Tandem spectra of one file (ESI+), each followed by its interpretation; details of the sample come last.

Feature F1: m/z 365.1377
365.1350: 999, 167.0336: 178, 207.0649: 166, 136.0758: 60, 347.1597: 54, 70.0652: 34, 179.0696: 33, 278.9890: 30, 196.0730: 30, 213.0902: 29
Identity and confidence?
Small ions: 136.0758 C8H10NO+, 70.0652 C4H8N+. Often a marker: 136.0758 (tyrosine immonium), 70.0652 (proline immonium); isomers are possible. Formula candidates: C14H25N2O7S+ 0.13. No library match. RT 2.4 min.

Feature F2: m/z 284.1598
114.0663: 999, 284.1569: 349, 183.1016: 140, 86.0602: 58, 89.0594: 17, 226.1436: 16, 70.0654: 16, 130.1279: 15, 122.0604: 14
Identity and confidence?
Small ions: 114.0663 C4H8N3O+, 86.0602 C4H8NO+. Formula candidates: C13H22N3O4+ 0.32. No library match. RT 2.0 min.

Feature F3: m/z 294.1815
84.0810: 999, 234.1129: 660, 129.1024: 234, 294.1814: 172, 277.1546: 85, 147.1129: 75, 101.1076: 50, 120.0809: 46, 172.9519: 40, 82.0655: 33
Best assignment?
[M+H]+ of C15H23N3O3; a weak lead is Lysylphenylalanine, NCCCCC(N)C(=O)NC(Cc1ccccc1)C(=O)O or something close to it. (p = 0.54). RT 0.5 min.
Peaks: 84.0810: C5H10N+; 101.1076: C5H13N2+; 120.0809: C8H10N+; 129.1024: C6H13N2O+; 147.1129: C6H15N2O2+; 234.1129: C13H16NO3+; 277.1546: C15H21N2O3+; 294.1814: C15H24N3O3+ (precursor)
Candidates for C15H23N3O3 [M+H]+, with the chance of each: 0.54 Lysylphenylalanine, NCCCCC(N)C(=O)NC(Cc1ccccc1)C(=O)O; 0.46 not listed

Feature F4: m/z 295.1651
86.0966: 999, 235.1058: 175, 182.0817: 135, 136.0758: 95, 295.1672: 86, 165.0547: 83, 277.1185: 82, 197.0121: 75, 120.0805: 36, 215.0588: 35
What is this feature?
[M+H]+ of C15H22N2O4; a weak lead is H-Leu-Tyr-OH, CC(C)CC(N)C(=O)NC(Cc1ccc(O)cc1)C(=O)O or something close to it. (p = 0.63). RT 1.0 min.
Peaks: 86.0966: C5H12N+; 136.0758: C8H10NO+; 165.0547: C9H9O3+; 182.0817: C9H12NO3+; 295.1672: C15H23N2O4+ (precursor)
Candidates for C15H22N2O4 [M+H]+, with the chance of each: 0.63 H-Leu-Tyr-OH, CC(C)CC(N)C(=O)NC(Cc1ccc(O)cc1)C(=O)O; 0.11 Ile-Tyr, CCC(C)C(N)C(=O)NC(Cc1ccc(O)cc1)C(=O)O; 0.26 not listed

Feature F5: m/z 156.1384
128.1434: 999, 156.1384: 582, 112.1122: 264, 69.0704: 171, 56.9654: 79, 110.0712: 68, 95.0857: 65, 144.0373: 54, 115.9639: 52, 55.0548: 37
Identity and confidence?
C9H18NO+; most likely C9H17NO as [M+H]+. No structure assigned. (p = 0.71). RT 1.8 min.
Peaks: 69.0704: C5H9+; 95.0857: C7H11+; 112.1122: C7H14N+; 128.1434: C8H18N+; 156.1384: C9H18NO+ (precursor)

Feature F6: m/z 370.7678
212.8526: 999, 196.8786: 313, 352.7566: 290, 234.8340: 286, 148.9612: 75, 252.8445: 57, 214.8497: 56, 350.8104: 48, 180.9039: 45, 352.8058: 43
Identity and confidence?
Likely inorganic or metal-containing ion. (p = 0.80). RT 0.3 min.

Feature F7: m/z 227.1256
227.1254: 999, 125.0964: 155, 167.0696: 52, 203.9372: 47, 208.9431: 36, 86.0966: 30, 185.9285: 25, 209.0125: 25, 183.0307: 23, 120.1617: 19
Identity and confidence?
Small ions: 86.0966 C5H12N+. Often a marker: 86.0966 (leucine or isoleucine immonium); isomers are possible. No formula scored well. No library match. RT 1.6 min.

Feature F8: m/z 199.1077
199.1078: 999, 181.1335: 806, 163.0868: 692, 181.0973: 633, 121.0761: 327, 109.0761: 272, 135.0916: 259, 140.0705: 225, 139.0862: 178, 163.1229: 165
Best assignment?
C9H15N2O3+; most likely C9H14N2O3 as [M+H]+. No structure assigned. (p = 0.89). RT 0.5 min.
Peaks: 109.0761: C6H9N2+; 121.0761: C7H9N2+; 135.0916: C8H11N2+; 139.0862: C7H11N2O+; 140.0705: C7H10NO2+; 163.0868: C9H11N2O+; 181.0973: C9H13N2O2+; 199.1078: C9H15N2O3+ (precursor)
Candidates for C9H14N2O3 [M+H]+, with the chance of each: 0.25 2-Methyl-3-(2',3',4'-trihydroxybutyl)pyrazine, Cc1nccnc1CC(O)C(O)CO; 0.22 4-(6-methylpyrazin-2-yl)butane-1,2,3-triol, Cc1cncc(CC(O)C(O)CO)n1; 0.53 not listed

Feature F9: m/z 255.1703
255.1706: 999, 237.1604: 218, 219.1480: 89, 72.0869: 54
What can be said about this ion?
Best ion formula, uncertain: C13H23N2O3+. (p = 0.82). RT 1.7 min.
Peaks: 237.1604: C13H21N2O2+; 255.1706: C13H23N2O3+ (precursor)

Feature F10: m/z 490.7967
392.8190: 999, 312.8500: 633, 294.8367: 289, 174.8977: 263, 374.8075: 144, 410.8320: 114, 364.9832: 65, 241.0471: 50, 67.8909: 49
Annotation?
Likely inorganic or metal-containing ion. (p = 0.80). RT 0.3 min.

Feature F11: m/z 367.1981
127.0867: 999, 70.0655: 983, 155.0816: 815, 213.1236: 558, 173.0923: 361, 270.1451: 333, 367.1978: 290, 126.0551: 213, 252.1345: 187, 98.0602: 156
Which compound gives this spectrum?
[M+H]+ of C17H26N4O5; a weak lead is NCC(=O)N1CCCC1C(=O)N1CCCC1C(=O)N1CCCC1C(=O)O or something close to it. Likely class: Polypeptides. (p = 0.64). RT 0.4 min.
Peaks: 70.0655: C4H8N+; 98.0602: C5H8NO+; 126.0551: C6H8NO2+; 127.0867: C6H11N2O+; 155.0816: C7H11N2O2+; 173.0923: C7H13N2O3+; 213.1236: C10H17N2O3+; 252.1345: C12H18N3O3+; 270.1451: C12H20N3O4+; 367.1978: C17H27N4O5+ (precursor)
Candidates for C17H26N4O5 [M+H]+, with the chance of each: 0.64 NCC(=O)N1CCCC1C(=O)N1CCCC1C(=O)N1CCCC1C(=O)O; 0.36 not listed

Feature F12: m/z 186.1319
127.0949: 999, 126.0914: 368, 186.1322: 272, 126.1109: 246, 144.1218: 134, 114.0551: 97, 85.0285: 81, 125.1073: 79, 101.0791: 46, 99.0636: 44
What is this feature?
Ion formula C9H17N2O2+; adduct and structure open. What was isolated is the M+1 isotope of that ion. RT 0.7 min.

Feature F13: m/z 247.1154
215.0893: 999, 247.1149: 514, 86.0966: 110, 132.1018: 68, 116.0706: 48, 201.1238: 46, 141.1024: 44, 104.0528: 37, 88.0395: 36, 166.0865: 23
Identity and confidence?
Neutral losses: CH4O to 215.0893. Small ions: 86.0966 C5H12N+. No formula scored well. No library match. RT 0.6 min.

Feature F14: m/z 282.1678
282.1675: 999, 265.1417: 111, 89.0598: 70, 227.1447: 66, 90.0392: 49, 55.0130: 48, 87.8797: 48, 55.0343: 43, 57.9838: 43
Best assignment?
Ion formula C13H25NNaO4+; adduct and structure open. Another ion of the same compound would help confirm this. RT 1.5 min.

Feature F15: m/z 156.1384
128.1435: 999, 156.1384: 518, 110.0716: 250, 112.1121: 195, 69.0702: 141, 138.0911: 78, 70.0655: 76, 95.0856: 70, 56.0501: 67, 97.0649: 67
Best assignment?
C9H18NO+; most likely C9H17NO as [M+H]+. No structure assigned. (p = 0.71). RT 0.9 min.
Peaks: 56.0501: C3H6N+; 69.0702: C5H9+; 70.0655: C4H8N+; 95.0856: C7H11+; 97.0649: C6H9O+; 112.1121: C7H14N+; 128.1435: C8H18N+; 156.1384: C9H18NO+ (precursor)

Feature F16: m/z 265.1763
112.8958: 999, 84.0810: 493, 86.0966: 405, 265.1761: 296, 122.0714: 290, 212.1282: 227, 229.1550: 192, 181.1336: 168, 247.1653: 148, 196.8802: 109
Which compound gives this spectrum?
Neutral losses: H2O to 247.1653, 2 H2O to 229.1550. Small ions: 122.0714 C6H8N3+, 86.0966 C5H12N+, 84.0810 C5H10N+. Often a marker: 86.0966 (leucine or isoleucine immonium), 84.0810 (lysine or pipecolate immonium); isomers are possible. No formula scored well. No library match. RT 0.3 min.

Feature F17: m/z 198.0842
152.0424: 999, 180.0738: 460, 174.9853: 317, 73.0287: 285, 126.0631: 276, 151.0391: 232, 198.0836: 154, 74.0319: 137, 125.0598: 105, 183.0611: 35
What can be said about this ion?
Ion formula C10H13O4+; adduct and structure open. What was isolated is the M+1 isotope of that ion. RT 1.9 min.

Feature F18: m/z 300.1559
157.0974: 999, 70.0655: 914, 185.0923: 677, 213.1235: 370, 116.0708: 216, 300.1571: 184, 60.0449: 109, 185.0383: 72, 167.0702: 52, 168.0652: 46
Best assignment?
[M+H]+ of C13H21N3O5; probably Ser-Pro-Pro, NC(CO)C(=O)N1CCCC1C(=O)N1CCCC1C(=O)O or a near isomer. Likely class: Polypeptides. (p = 0.75). RT 0.5 min.
Peaks: 60.0449: C2H6NO+; 70.0655: C4H8N+; 116.0708: C5H10NO2+; 157.0974: C7H13N2O2+; 167.0702: C9H11O3+; 168.0652: C8H10NO3+; 185.0923: C8H13N2O3+; 213.1235: C10H17N2O3+; 300.1571: C13H22N3O5+ (precursor)
Candidates for C13H21N3O5 [M+H]+, with the chance of each: 0.75 Ser-Pro-Pro, NC(CO)C(=O)N1CCCC1C(=O)N1CCCC1C(=O)O; 0.25 not listed

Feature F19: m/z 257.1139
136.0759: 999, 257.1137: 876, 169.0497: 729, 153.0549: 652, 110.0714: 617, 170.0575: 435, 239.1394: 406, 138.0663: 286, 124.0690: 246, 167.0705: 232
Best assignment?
Ion formula C11H17N2O5+; adduct and structure open. This scan alone may not settle the call. (p = 0.91). RT 0.4 min.
Peaks: 136.0759: C8H10NO+; 153.0549: C8H9O3+; 167.0705: C9H11O3+; 169.0497: C8H9O4+; 170.0575: C8H10O4+•; 257.1137: C11H17N2O5+ (precursor)
Candidates for C11H16N2O5 [M+H]+, with the chance of each: 0.32 1-(beta-Ribofuranosyl)-1,4-dihydronicotinamide, NC(=O)C1=CN(C2OC(CO)C(O)C2O)C=CC1; 0.09 NC(=O)C1=CN(C2OC(CO)C(O)C2O)CC=C1; 0.04 NC(=O)C1=CC=CN(C2OC(CO)C(O)C2O)C1; 0.55 not listed

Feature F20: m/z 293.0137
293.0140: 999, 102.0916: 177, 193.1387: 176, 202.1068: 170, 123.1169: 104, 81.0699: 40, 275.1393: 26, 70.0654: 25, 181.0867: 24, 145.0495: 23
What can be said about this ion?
Ion formula C9H10N4NaO2S2+; adduct and structure open. Another ion of the same compound would help confirm this. RT 2.3 min.

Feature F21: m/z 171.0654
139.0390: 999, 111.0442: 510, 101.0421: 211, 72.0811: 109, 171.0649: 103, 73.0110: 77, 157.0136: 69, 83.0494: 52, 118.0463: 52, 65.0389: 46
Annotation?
Best ion formula, uncertain: C8H11O4+. The call may need more than this one scan. (p = 0.81). RT 0.7 min.
Peaks: 65.0389: C5H5+; 83.0494: C5H7O+; 111.0442: C6H7O2+; 139.0390: C7H7O3+; 171.0649: C8H11O4+ (precursor)

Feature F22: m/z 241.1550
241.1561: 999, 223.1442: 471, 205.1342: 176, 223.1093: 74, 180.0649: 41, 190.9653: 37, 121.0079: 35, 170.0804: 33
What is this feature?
C12H21N2O3+; most likely C12H20N2O3 as [M+H]+. No structure assigned. (p = 0.80). RT 0.6 min.
Peaks: 170.0804: C8H12NO3+; 205.1342: C12H17N2O+; 223.1442: C12H19N2O2+; 241.1561: C12H21N2O3+ (precursor)

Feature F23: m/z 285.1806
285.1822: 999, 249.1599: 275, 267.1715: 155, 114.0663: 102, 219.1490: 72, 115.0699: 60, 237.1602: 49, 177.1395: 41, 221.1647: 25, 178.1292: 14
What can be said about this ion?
Ion formula C14H25N2O4+; adduct and structure open. This scan alone may not settle the call. (p = 0.91). RT 1.9 min.
Peaks: 177.1395: C11H17N2+; 219.1490: C13H19N2O+; 221.1647: C13H21N2O+; 237.1602: C13H21N2O2+; 249.1599: C14H21N2O2+; 267.1715: C14H23N2O3+; 285.1822: C14H25N2O4+ (precursor)

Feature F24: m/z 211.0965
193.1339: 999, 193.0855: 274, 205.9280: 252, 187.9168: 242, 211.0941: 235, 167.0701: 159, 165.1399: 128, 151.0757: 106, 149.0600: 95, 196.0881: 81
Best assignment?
Ion formula C11H15O4+; adduct and structure open. This scan alone may not settle the call. RT 1.4 min.

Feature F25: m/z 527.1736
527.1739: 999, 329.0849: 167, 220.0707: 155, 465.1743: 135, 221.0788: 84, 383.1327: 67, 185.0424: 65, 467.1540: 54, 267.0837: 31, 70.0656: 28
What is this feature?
Neutral losses: C2H4O2 to 467.1540. Small ions: 70.0656 C4H8N+. Often a marker: 70.0656 (proline immonium); isomers are possible. No formula scored well. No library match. RT 2.3 min.

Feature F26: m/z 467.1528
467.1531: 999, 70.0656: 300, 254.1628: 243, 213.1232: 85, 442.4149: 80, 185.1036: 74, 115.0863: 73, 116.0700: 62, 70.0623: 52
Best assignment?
Small ions: 115.0863 C5H11N2O+, 70.0656 C4H8N+. Often a marker: 70.0656 (proline immonium); isomers are possible. Formula candidates: C18H23N6O9+ 0.12. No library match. RT 1.2 min.

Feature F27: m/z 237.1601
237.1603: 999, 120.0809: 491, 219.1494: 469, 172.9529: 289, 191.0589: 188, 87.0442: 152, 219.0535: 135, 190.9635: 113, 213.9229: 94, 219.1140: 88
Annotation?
Best ion formula, uncertain: C13H21N2O2+. RT 0.7 min.

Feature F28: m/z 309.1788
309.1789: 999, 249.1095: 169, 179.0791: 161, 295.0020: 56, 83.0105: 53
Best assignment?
Best ion formula, uncertain: C14H26N2NaO4+. (p = 0.89). RT 1.9 min.
Peaks: 83.0105: C2H4NaO2+; 179.0791: C7H12N2NaO2+; 249.1095: C12H18NaO4+; 309.1789: C14H26N2NaO4+ (precursor)

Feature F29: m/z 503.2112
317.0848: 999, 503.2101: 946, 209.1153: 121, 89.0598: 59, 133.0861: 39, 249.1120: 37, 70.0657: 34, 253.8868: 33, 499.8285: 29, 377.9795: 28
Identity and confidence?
Small ions: 89.0598 C4H9O2+. Formula candidates: C22H32N4NaO8+ 0.08. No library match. RT 2.5 min.

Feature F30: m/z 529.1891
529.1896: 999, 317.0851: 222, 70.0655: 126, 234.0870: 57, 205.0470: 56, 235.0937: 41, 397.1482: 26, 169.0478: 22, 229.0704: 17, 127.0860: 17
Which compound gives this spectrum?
Neutral losses: C5H8O4 to 397.1482. Small ions: 70.0655 C4H8N+. Often a marker: 70.0655 (proline immonium); isomers are possible. No formula scored well. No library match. RT 2.1 min.

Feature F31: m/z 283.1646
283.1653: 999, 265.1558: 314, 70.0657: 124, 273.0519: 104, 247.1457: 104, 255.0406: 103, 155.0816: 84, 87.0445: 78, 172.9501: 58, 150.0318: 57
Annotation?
Small ions: 155.0816 C7H11N2O2+, 87.0445 C4H7O2+, 70.0657 C4H8N+. Often a marker: 70.0657 (proline immonium); isomers are possible. No formula scored well. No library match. RT 0.6 min.

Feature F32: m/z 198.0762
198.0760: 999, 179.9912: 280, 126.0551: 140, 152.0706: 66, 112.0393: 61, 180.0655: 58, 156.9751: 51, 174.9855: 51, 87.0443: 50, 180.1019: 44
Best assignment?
Ion formula C9H12NO4+; adduct and structure open. RT 0.4 min.

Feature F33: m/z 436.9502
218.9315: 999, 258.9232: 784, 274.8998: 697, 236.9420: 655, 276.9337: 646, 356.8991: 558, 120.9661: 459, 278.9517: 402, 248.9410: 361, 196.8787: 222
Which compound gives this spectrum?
Likely inorganic or metal-containing ion. (p = 0.80). RT 0.3 min.

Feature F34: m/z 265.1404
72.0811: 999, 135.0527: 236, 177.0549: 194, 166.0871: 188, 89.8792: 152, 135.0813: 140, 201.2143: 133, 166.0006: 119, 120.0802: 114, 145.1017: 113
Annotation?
Small ions: 72.0811 C4H10N+. No formula scored well. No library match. RT 1.8 min.

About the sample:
Sample origin: Homo sapiens
Acquired on: Q Exactive
Time: day 2
Treatment: bacteriophage therapy with antibiotics
Clinical group: Staphylococcus aureus device infection
Material: saliva swab
Method: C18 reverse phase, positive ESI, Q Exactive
Extract: methanol-water (4:1)
Study: Bacteriophage
